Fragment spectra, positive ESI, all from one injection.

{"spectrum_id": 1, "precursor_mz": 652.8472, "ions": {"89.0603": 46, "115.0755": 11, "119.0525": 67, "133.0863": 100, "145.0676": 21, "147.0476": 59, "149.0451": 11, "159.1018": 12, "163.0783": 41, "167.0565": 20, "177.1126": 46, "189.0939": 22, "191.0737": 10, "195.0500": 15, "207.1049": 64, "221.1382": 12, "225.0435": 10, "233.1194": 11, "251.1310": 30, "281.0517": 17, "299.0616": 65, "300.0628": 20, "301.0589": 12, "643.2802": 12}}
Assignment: Fragments with one fitting formula: 89.0603 C4H9O2+. Often a marker: 89.0603 (polyethylene glycol unit); isomers are possible. Formula: undetermined. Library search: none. Elutes at 7.0 min.

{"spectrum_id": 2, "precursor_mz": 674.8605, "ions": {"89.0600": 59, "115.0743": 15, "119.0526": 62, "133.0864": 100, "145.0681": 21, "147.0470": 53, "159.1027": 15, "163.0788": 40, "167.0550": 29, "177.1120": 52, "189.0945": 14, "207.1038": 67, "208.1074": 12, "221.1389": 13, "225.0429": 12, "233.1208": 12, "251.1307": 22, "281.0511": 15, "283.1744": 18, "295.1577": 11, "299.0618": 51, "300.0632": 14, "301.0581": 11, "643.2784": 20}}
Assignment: Fragments with one fitting formula: 89.0600 C4H9O2+. Often a marker: 89.0600 (polyethylene glycol unit); isomers are possible. Formula: undetermined. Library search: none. Elutes at 7.0 min.

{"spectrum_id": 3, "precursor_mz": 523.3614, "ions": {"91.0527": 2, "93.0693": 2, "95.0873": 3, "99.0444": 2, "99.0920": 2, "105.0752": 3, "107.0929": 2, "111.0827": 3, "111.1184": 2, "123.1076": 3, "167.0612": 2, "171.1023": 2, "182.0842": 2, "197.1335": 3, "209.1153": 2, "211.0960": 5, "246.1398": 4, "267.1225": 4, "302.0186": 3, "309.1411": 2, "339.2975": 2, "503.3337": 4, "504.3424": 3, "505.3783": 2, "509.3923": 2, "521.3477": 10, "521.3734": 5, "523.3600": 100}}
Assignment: Ion formula probably C28H52NaO7+. A better scan would help confirm this. Elutes at 7.7 min.

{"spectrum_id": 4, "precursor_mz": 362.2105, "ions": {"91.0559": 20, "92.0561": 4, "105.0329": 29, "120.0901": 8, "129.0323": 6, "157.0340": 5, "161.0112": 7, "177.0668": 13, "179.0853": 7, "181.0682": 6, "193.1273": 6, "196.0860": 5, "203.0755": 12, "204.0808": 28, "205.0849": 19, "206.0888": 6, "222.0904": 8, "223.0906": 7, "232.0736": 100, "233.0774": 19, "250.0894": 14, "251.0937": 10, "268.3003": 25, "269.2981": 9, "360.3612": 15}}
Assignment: Ion formula C24H28NO2+; adduct and structure open. Another ion of the same compound would help confirm this. Elutes at 7.3 min.

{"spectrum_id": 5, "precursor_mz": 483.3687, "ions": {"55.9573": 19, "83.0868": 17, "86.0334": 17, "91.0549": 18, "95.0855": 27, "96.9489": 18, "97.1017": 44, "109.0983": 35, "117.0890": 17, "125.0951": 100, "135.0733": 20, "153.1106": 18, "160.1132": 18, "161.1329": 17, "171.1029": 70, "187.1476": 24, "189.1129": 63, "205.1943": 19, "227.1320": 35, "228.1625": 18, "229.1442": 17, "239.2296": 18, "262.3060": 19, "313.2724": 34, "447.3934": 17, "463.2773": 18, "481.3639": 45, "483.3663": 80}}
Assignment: Ion formula probably C28H51O6+. Possibly formed in the source. Elutes at 7.7 min.

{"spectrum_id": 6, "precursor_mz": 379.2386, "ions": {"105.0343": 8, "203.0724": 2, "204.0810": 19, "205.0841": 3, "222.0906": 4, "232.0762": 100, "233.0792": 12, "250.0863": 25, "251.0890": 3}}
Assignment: [M+NH4]+ of C24H27NO2; best candidate, uncertain: Octocrylene, CCCCC(CC)COC(=O)C(C#N)=C(c1ccccc1)c1ccccc1. Much of the strong signal is not assigned to this ion. Elutes at 7.2 min.

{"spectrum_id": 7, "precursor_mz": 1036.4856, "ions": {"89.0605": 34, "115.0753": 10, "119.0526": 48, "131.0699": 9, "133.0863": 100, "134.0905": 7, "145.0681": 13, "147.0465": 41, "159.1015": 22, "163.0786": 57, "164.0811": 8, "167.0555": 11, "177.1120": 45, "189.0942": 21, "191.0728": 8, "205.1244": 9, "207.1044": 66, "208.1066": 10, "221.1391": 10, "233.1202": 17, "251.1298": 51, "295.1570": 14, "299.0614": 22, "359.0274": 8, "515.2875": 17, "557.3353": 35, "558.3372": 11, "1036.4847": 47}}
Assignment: Fragments with one fitting formula: 89.0605 C4H9O2+. Often a marker: 89.0605 (polyethylene glycol unit); isomers are possible. Formula: undetermined. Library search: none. Elutes at 7.8 min.

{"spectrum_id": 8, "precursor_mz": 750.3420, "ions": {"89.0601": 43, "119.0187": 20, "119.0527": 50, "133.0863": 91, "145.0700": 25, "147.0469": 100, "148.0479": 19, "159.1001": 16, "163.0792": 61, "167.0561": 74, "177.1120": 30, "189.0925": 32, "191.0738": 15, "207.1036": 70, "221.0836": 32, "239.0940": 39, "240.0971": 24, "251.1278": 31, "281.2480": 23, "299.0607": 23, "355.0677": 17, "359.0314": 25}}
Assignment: Fragments with one fitting formula: 89.0601 C4H9O2+. Often a marker: 89.0601 (polyethylene glycol unit); isomers are possible. Formula: undetermined. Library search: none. Elutes at 9.5 min.

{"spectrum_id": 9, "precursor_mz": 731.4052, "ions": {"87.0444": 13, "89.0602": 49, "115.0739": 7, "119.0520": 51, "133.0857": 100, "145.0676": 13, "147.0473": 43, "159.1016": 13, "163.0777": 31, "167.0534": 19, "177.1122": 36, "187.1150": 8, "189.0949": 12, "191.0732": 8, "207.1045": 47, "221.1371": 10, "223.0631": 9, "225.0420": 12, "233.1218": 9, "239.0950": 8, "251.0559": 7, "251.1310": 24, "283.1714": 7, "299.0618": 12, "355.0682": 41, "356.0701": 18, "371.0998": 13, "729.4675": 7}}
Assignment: Fragments with one fitting formula: 89.0602 C4H9O2+, 87.0444 C4H7O2+. Often a marker: 89.0602 (polyethylene glycol unit); isomers are possible. Formula: undetermined. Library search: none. Elutes at 7.6 min.

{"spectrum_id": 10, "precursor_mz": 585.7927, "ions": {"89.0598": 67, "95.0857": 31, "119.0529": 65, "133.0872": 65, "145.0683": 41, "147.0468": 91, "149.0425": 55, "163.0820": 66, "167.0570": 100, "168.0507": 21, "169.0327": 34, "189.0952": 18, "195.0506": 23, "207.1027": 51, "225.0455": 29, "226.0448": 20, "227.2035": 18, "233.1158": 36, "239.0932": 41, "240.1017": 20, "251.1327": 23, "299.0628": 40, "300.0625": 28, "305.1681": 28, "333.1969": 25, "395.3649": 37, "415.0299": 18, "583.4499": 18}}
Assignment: Fragments with one fitting formula: 95.0857 C7H11+, 89.0598 C4H9O2+. Often a marker: 89.0598 (polyethylene glycol unit); isomers are possible. Formula: undetermined. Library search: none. Elutes at 8.7 min.

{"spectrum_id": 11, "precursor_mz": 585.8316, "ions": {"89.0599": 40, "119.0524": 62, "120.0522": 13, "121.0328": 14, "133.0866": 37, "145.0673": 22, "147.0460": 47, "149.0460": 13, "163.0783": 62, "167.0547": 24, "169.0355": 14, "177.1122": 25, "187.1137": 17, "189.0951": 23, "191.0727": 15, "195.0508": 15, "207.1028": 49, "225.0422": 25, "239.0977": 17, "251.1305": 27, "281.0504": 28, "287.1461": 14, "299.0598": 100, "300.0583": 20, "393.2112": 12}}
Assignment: Fragments with one fitting formula: 89.0599 C4H9O2+. Often a marker: 89.0599 (polyethylene glycol unit); isomers are possible. Formula: undetermined. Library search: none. Elutes at 7.0 min.

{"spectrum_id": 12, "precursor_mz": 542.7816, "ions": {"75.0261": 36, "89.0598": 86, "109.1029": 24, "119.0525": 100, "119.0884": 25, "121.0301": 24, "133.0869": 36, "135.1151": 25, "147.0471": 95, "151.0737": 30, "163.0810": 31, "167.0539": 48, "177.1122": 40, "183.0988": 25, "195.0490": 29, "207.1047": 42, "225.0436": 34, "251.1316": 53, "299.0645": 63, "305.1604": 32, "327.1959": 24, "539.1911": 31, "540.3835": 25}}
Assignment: Fragments with one fitting formula: 89.0598 C4H9O2+. Often a marker: 89.0598 (polyethylene glycol unit); isomers are possible. Formula: undetermined. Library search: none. Elutes at 7.1 min.

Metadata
Organism: Homo sapiens
MS platform: maXis
Preparation in this study: Skin sampled with 50% ethanol-soaked cotton swabs, extracted with 100% methanol, internal standards sulfamethizole and sulfachloropyridazine; reverse-phase C18 LC-MS, ESI positive, maXis Impact HD.
Sample metadata: side: Right; method: reverse phase C18, ESI positive, maXis Impact HD; extract: methanol 100%; material: hand skin swab; time: clinic visit; treatment: immunosuppressant therapy after organ transplant; clinical group: transplant recipients, chronic illness
Dataset: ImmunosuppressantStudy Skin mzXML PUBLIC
